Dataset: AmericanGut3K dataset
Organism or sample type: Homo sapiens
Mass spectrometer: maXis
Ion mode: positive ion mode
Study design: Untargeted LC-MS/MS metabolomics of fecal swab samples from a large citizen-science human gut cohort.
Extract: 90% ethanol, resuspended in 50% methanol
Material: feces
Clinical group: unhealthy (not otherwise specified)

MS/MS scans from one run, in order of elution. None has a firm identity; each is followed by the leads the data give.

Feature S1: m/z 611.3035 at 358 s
173.1318|5 <C13H17+> / 229.1950|7 <C17H25+> / 371.2203|8 <C21H32NaO4+> / 431.2410|16 <C23H36NaO6+> / 491.2638|18 <C27H39O8+> / 551.2829|24
552.2782|6 / 608.3130|5 / 609.3227|23 / 611.3038|100 <C29H48NaO12+ precursor>
Result: Tentative composition C29H48NaO12+. This scan alone may not settle the call.

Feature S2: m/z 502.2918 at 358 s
120.9677|13 <C2H2O4P+> / 195.0038|11 / 203.1808|12 / 339.2886|28 <C21H39O3+> / 441.2295|9 / 451.2043|18
459.2456|83 <C21H41NaO7P+ loss of C2H5N> / 460.2479|18 / 500.3712|11 / 502.2902|100 <C23H46NNaO7P+ precursor>
Result: Likely the lipid LPE 18:1 (C23H46NO7P, [M+Na]+).

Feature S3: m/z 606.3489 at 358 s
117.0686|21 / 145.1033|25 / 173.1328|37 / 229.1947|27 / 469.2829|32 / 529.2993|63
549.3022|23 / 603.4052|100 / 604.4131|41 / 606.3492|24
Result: Tentative composition C29H52NO12+. This scan alone may not settle the call.

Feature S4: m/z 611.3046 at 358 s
121.1030|5 / 229.1956|10 <C17H25+> / 371.2225|4 / 431.2412|10 <C23H36NaO6+> / 489.2799|6 <C26H42NaO7+> / 491.2628|16
551.2853|23 <C29H43O10+ loss of H5NaO2> / 552.2831|7 / 609.3236|15 / 611.3054|100 <C29H48NaO12+ precursor>
Result: Tentative composition C29H48NaO12+. This scan alone may not settle the call.

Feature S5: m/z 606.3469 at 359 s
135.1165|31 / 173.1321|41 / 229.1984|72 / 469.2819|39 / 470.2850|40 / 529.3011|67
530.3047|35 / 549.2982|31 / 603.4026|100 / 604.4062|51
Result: Tentative composition C29H52NO12+. This scan alone may not settle the call.

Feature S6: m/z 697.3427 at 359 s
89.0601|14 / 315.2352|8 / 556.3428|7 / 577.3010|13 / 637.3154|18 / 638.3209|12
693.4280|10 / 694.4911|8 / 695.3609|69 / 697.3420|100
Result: Tentative composition C33H54NaO14+. This scan alone may not settle the call.

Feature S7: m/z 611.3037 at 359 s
133.0893|4 / 221.1418|4 / 229.1956|5 <C17H25+> / 371.2217|4 / 431.2454|9 <C18H39O11+> / 491.2621|21
551.2792|21 <C27H44NaO10+ loss of C2H4O2> / 552.2827|8 / 609.3254|16 / 611.3032|100 <C29H48NaO12+ precursor>
Result: C29H48NaO12+; most likely C29H48O12 as [M+Na]+. No structure assigned. This scan alone may not settle the call.

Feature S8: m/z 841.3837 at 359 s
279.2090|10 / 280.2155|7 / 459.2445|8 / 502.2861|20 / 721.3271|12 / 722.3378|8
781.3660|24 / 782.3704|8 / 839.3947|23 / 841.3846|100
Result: Tentative composition C41H54N8NaO10+. This scan alone may not settle the call.

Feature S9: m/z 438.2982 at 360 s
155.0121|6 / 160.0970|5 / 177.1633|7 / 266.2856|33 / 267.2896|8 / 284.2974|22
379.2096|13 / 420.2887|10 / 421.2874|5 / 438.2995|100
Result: Ion formula C21H45NO6P+; adduct and structure open. This scan alone may not settle the call.

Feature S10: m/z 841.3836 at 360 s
183.1171|5 <C14H15+> / 279.2092|7 / 339.2321|5 / 502.2852|5 / 601.3004|6 / 661.3176|6
781.3619|20 <C39H50N8NaO8+ loss of C2H4O2> / 782.3509|6 / 839.4141|14 / 841.3799|100 <C41H54N8NaO10+ precursor>
Result: Tentative composition C41H54N8NaO10+. This scan alone may not settle the call.

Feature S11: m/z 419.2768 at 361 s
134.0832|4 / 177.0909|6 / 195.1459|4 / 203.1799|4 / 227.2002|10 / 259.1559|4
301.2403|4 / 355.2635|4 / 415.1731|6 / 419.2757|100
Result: Tentative composition C25H39O5+. This scan alone may not settle the call.

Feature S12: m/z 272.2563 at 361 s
81.0514|7 / 133.1028|9 / 212.2143|7 / 212.2359|10 <C14H30N+ loss of C2H4O2> / 213.2494|11 / 230.2468|100 <C14H32NO+ loss of C2H2O>
231.2545|28 / 254.2520|10 / 255.2483|9 / 272.2596|99 <C16H34NO2+ precursor>
Result: Ion formula C16H34NO2+; adduct and structure open. This scan alone may not settle the call.
Possible structures for C16H30O2 [M+NH4]+ (probability): 0.16 Dodecyl methacrylate, C=C(C)C(=O)OCCCCCCCCCCCC; 0.84 not listed

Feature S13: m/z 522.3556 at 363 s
104.1062|11 <C5H14NO+> / 147.1165|28 <C11H15+> / 184.0709|21 / 203.1798|100 <C15H23+> / 204.1852|23 / 341.3099|9
405.2252|14 / 443.2657|20 / 465.2459|28 / 522.3553|14 <C26H53NO7P+ precursor>
Result: Ion formula C26H53NO7P+; adduct and structure open. This scan alone may not settle the call.

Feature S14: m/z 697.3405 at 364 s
227.1986|3 <C14H27O2+> / 255.2075|4 / 397.2398|3 <C18H37O9+> / 457.2495|3 / 577.2957|8 / 637.3204|18
638.3297|6 / 694.3646|4 / 695.3564|22 / 697.3426|100 <C33H54NaO14+ precursor>
Result: Tentative composition C33H54NaO14+. This scan alone may not settle the call.

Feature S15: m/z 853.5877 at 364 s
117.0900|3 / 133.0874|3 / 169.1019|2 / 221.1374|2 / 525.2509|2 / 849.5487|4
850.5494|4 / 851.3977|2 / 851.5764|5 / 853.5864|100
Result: Tentative composition C42H86NaO15+. This ion alone may not settle the call.

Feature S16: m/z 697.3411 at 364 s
89.0599|4 <C4H9O2+> / 397.2378|3 / 457.2597|4 / 517.2770|4 <C27H42NaO8+> / 577.2975|10 / 637.3174|15 <C31H50NaO12+ loss of C2H4O2>
638.3213|8 / 695.3606|15 / 695.4189|3 / 697.3415|100 <C33H54NaO14+ precursor>
Result: Tentative composition C33H54NaO14+. This scan alone may not settle the call.

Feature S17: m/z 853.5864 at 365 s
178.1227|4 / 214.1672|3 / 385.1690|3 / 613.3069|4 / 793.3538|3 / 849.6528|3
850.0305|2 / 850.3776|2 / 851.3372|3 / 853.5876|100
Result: Tentative composition C42H86NaO15+. This ion alone may not settle the call.

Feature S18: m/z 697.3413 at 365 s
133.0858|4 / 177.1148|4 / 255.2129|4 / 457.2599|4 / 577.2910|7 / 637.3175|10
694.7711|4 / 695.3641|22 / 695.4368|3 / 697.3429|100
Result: Tentative composition C33H54NaO14+. This scan alone may not settle the call.

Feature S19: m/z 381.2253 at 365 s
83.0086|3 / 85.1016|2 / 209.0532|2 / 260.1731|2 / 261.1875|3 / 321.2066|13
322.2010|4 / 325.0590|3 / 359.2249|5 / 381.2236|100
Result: Tentative composition C19H34NaO6+. This scan alone may not settle the call.

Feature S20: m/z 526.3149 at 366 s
89.0601|16 <C4H9O2+> / 203.1780|21 <C15H23+> / 341.3022|100 <C21H41O3+> / 342.3086|30 / 405.2239|18 <C16H38O9P+> / 421.2712|30 <C21H42O6P+>
465.2504|26 / 508.2973|15 / 523.2879|16 / 526.3133|24 <C24H49NO9P+ precursor>
Result: Likely the lipid LPS 18:0 (C24H48NO9P, [M+H]+).

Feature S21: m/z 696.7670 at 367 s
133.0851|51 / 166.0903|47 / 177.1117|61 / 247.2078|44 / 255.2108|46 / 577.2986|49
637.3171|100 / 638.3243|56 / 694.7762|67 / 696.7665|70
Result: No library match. No confident formula.

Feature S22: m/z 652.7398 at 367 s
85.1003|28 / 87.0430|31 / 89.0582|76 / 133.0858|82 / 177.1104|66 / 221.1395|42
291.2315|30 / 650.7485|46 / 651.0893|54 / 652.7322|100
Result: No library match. No confident formula. Low-mass fragments fit 87.0430 C4H7O2+, 85.1003 C6H13+.

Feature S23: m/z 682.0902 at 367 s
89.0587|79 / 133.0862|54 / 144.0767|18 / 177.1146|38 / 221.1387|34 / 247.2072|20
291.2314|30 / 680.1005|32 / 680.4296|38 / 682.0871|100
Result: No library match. No confident formula. Low-mass fragments fit 133.0862 C6H13O3+, 89.0587 C4H9O2+.

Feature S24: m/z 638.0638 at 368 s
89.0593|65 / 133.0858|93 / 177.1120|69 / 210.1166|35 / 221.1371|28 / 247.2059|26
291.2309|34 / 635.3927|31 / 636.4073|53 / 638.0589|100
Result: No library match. No confident formula. Low-mass fragments fit 89.0593 C4H9O2+.

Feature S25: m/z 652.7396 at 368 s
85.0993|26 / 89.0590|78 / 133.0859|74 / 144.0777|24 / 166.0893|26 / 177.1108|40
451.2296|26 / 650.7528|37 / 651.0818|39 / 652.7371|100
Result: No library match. No confident formula. Low-mass fragments fit 133.0859 C6H13O3+, 89.0590 C4H9O2+.

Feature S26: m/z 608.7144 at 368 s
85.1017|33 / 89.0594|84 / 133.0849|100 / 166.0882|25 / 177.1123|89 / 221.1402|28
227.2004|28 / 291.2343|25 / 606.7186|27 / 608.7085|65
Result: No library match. No confident formula. Low-mass fragments fit 89.0594 C4H9O2+, 85.1017 C6H13+.

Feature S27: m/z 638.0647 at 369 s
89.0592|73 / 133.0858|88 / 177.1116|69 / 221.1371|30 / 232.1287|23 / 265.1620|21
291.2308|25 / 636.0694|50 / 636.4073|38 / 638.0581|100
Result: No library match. No confident formula. Low-mass fragments fit 89.0592 C4H9O2+.

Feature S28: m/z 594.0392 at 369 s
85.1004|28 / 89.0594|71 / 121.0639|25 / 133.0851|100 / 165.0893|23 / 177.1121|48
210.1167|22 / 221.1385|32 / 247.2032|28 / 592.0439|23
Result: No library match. No confident formula. Low-mass fragments fit 89.0594 C4H9O2+, 85.1004 C6H13+.

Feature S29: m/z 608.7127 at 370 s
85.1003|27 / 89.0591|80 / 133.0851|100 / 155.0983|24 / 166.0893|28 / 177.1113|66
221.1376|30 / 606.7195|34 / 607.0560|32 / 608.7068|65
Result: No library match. No confident formula. Low-mass fragments fit 89.0591 C4H9O2+, 85.1003 C6H13+.

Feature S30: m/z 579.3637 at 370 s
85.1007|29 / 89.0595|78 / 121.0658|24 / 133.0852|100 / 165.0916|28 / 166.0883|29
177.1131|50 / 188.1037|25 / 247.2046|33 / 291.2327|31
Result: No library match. No confident formula. Low-mass fragments fit 165.0916 C10H13O2+, 89.0595 C4H9O2+, 85.1007 C6H13+.
